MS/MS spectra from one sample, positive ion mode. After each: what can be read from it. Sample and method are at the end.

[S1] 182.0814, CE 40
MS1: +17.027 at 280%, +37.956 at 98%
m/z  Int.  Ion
154.087  1000  C8H12NO2+ loss of CO
182.081  688  C9H12NO3+ precursor
98.976  606
136.075  433  C8H10NO+ loss of CH2O2
Result: Likely formula C9H11NO3 ([M+H]+, ion C9H12NO3+). RT 687 s.
Candidates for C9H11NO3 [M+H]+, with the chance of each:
C=C1COC(=O)C2CCCN2C1=O (0.14)
C=CCN1CC(=O)C(=C=O)C1CO (0.04)
something else (0.82)

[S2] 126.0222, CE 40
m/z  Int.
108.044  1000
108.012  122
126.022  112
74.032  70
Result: Tentative composition C2H8NO3S+. The spectrum may be mixed. RT 688 s.

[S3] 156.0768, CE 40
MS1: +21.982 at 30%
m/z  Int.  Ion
110.071  1000  C5H8N3+ histidine immonium
156.077  101  C6H10N3O2+ precursor
95.060  73  C5H7N2+ loss of CH3NO2
83.060  46  C4H7N2+ loss of C2H3NO2
93.045  36
Result: [M+H]+ of C6H9N3O2, probably histidine, NC(Cc1c[nH]cn1)C(=O)O. Class: Carboxylic acids and derivatives. RT 690 s.
Candidates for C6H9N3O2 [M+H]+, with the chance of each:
histidine, NC(Cc1c[nH]cn1)C(=O)O (0.76)
something else (0.24)

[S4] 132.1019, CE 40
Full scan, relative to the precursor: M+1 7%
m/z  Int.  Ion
86.096  1000  C5H12N+ loss of CH2O2
69.070  76  C5H9+ loss of CH5NO2
132.102  24  C6H14NO2+ precursor
Result: [M+H]+ of C6H13NO2; a weak lead is Isoleucine, CCC(C)C(N)C(=O)O or something close to it. Class: Carboxylic acids and derivatives. RT 692 s.
Candidates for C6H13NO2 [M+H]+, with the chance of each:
Isoleucine, CCC(C)C(N)C(=O)O (0.26)
Leucine, CC(C)CC(N)C(=O)O (0.09)
Norleucine, CCCCC(N)C(=O)O (0.03)
something else (0.62)

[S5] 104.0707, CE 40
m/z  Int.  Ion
60.081  1000  C3H10N+ loss of CO2
87.044  929  C4H7O2+ loss of NH3
58.065  843  C3H8N+ loss of CH2O2
62.982  541
86.060  435  C4H8NO+ loss of H2O
69.034  214  C4H5O+ loss of H2O + NH3
104.071  210  C4H10NO2+ precursor
56.050  114  C3H6N+ loss of CH4O2
57.034  62  C3H5O+ loss of CH5NO
64.910  54
Result: Likely formula C4H9NO2 ([M+H]+, ion C4H10NO2+). The spectrum may be mixed. RT 692 s.

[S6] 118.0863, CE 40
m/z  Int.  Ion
72.081  1000  C4H10N+ loss of CH2O2
55.055  98  C4H7+ loss of CH5NO2
118.087  21  C5H12NO2+ precursor
Result: Ion formula C5H12NO2+; adduct and structure open. Class: Carboxylic acids and derivatives. RT 693 s.

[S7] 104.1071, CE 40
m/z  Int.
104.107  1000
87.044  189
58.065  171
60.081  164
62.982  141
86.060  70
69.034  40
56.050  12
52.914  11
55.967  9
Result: Ion formula C5H14NO+; adduct and structure open. The spectrum may be mixed. RT 693 s.

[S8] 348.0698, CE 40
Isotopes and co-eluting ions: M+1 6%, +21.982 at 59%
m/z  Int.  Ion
136.062  1000  C5H6N5+
97.028  97  C5H5O2+
Result: [M+H]+ of C10H14N5O7P; a weak lead is adenosine 5'-monophosphate, Nc1ncnc2c1ncn2C1OC(COP(=O)(O)O)C(O)C1O or something close to it. RT 697 s.
Candidates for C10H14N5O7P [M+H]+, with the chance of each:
adenosine 5'-monophosphate, Nc1ncnc2c1ncn2C1OC(COP(=O)(O)O)C(O)C1O (0.48)
2'-Adenylic acid, Nc1ncnc2c1ncn2C1OC(CO)C(O)C1OP(=O)(O)O (0.11)
7-(5-O-phosphono-ribofuranosyl)-7H-purin-2-amine, N=c1nc2ncn(C3OC(COP(=O)(O)O)C(O)C3O)c2c[nH]1 (0.04)
something else (0.37)

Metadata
Source: Mus musculus
Acquired on: Thermo Q Exactive Plus Orbitrap
Study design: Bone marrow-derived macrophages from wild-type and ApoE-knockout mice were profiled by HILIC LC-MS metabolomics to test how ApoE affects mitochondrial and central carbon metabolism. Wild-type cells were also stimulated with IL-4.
Sample metadata: treatment: untreated; genotype: wild type; material: bone marrow-derived macrophages; chromatography: HILIC; XBridge Amide (100 x 4.6mm, 3.5um)
Project: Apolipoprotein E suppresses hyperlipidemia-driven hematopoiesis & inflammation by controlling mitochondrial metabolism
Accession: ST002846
